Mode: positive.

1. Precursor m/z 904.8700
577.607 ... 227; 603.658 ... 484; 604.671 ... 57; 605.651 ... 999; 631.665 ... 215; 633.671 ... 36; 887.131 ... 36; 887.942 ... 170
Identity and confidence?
Ion formula probably C58H114NO5+. A better scan would help confirm this. Observed at 73.4 min.

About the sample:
Sample origin: Homo sapiens
Acquired on: LTQ Orbitrap Velos
Preparation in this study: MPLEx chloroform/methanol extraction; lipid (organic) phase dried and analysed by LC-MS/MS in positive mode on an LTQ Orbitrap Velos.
Method: lipidomics, positive mode
Material: Calu-3 2B4 cells
Time: 3 hours
Treatment: mock infection
Data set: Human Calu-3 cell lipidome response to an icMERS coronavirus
